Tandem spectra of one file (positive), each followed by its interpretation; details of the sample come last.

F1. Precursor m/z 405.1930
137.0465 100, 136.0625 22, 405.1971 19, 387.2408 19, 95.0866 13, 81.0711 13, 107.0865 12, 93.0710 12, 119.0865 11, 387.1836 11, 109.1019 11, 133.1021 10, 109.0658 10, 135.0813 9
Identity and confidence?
C22H29O7+; most likely C22H28O7 as [M+H]+. No structure assigned. Much of the strong signal is not assigned to this ion. tR 7.8 min.

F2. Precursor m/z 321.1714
290.2126 100, 321.1713 56 [C18H25O5+ (precursor)], 303.1607 31 [C18H23O4+ loss of H2O], 69.0711 28 [C5H9+], 275.1655 21 [C17H23O3+ loss of CH2O2], 107.0864 20 [C8H11+], 91.0553 20 [C7H7+], 261.1500 20 [C16H21O3+ loss of C2H4O2], 145.1020 19 [C11H13+], 257.1548 18 [C17H21O2+ loss of CH2O2 + H2O], 187.1125 17 [C13H15O+], 243.1395 16 [C16H19O2+ loss of C2H6O3], 285.1497 15 [C18H21O3+ loss of 2 H2O], 109.0658 15 [C7H9O+]
What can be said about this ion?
C18H25O5+; most likely C18H24O5 as [M+H]+. No structure assigned. Estimated probability 0.88. tR 7.8 min.

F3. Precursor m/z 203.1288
125.0969 100 [C8H13O+ loss of C2H6O3], 97.1022 83 [C7H13+], 107.0865 33 [C8H11+ loss of C2H8O4], 83.0867 31 [C6H11+], 55.0554 28 [C4H7+], 157.1020 25, 175.1125 23, 203.1280 22 [C10H19O4+ (precursor)], 161.0969 20, 135.0812 16, 143.0863 15, 133.1018 14, 159.1177 13, 119.0863 12 [C9H11+ loss of CH8O4]
What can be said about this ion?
[M+H]+ of C10H18O4; best candidate, uncertain: COC(=O)CCCCCCCC(=O)O. Estimated probability 0.60. tR 7.8 min.
Candidates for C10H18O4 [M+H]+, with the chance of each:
- COC(=O)CCCCCCCC(=O)O 0.60
- Sebacic acid, O=C(O)CCCCCCCCC(=O)O 0.09
- something else 0.31

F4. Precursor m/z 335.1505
335.1496 100 [C18H23O6+ (precursor)], 317.1767 67, 289.1812 47, 107.0865 44 [C8H11+], 229.1231 42 [C15H17O2+], 119.0863 40 [C9H11+], 215.1079 38 [C14H15O2+], 317.1398 38 [C18H21O5+ loss of H2O], 133.1018 37, 187.1130 36 [C13H15O+], 243.1395 36 [C16H19O2+ loss of C2H4O4], 271.1709 35, 289.1453 35 [C17H21O4+ loss of CH2O2], 95.0867 35 [C7H11+]
Annotation?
Tentative composition C18H23O6+. Estimated probability 0.72. tR 7.8 min.

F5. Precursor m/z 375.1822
375.1826 100 [C21H27O6+ (precursor)], 357.1708 49 [C21H25O5+ loss of H2O], 329.1762 46 [C20H25O4+ loss of CH2O2], 107.0864 45 [C8H11+], 311.1659 41 [C20H23O3+ loss of CH2O2 + H2O], 109.0657 41 [C7H9O+], 95.0502 37 [C6H7O+], 119.0865 37 [C9H11+], 109.1022 37 [C8H13+], 95.0866 35 [C7H11+], 297.1503 35 [C19H21O3+ loss of C2H6O3], 121.1021 33, 133.1018 33, 269.1541 32 [C18H21O2+]
Identity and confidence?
C21H27O6+; most likely C21H26O6 as [M+H]+. No structure assigned. Estimated probability 0.85. tR 7.7 min.
Candidates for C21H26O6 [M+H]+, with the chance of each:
- CC(C)C12OC1C1OC13C1(C)CCC4=C(COC4=O)C1CC1(C)OC13C2O 0.15
- Picrasin b, COC1=C(C)C2CC(=O)OC3CC4C(C)=CC(O)C(=O)C4(C)C(C1=O)C32C 0.12
- CC(C)C12OC1(C)C1OC13C1(C)CCC4=C(COC4=O)C1CC1OC13C2O 0.09
- CC(C)C12OC1C1OC13C1(C)CCC4=C(COC4=O)C1CC1OC13C2(C)O 0.07
- something else 0.57

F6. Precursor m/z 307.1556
307.1552 100 [C17H23O5+ (precursor)], 275.2018 97, 107.0865 91 [C8H11+], 149.0969 79 [C10H13O+], 95.0502 72 [C6H7O+], 81.0710 66 [C6H9+], 151.1124 66 [C10H15O+], 95.0866 64 [C7H11+], 119.0864 63 [C9H11+], 125.0970 57 [C8H13O+], 109.1021 56 [C8H13+], 159.1177 55 [C12H15+], 133.1020 55, 71.0867 54 [C5H11+]
Which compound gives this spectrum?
C17H23O5+; most likely C17H22O5 as [M+H]+. No structure assigned. Estimated probability 0.85. tR 7.7 min.

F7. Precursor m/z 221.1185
221.1170 100 [C13H17O3+ (precursor)], 204.1756 58, 161.0969 47 [C11H13O+ loss of C2H4O2], 97.1022 37 [C7H13+], 175.1127 34 [C12H15O+ loss of CH2O2], 133.1019 29, 83.0867 29 [C6H11+], 119.0864 27 [C9H11+], 203.1076 26 [C13H15O2+ loss of H2O], 107.0864 22 [C8H11+], 125.0969 22 [C8H13O+ loss of C5H4O2], 105.0709 21 [C8H9+], 55.0554 21 [C4H7+], 147.1175 21 [C11H15+ loss of C2H2O3]
Annotation?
Composition C13H17O3+; not identified further. Estimated probability 1.00. tR 7.8 min.

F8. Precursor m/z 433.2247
288.2908 100, 107.0863 47 [C8H11+], 95.0866 42 [C7H11+], 87.0452 38 [C4H7O2+], 81.0711 37 [C6H9+], 109.0657 36 [C7H9O+], 93.0709 36 [C7H9+], 119.0864 33 [C9H11+], 121.1019 33, 133.1021 33, 97.0658 31 [C6H9O+], 69.0711 30 [C5H9+], 145.1019 30 [C11H13+], 109.1021 29 [C8H13+]
What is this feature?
C24H33O7+; most likely C24H32O7 as [M+H]+. No structure assigned. Estimated probability 0.82. tR 7.7 min.

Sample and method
Source given for the study: environmental samples
Method: laboratory 12
Extract: PPL solid-phase extraction
Material: algae extract 45% in marine DOM
Title: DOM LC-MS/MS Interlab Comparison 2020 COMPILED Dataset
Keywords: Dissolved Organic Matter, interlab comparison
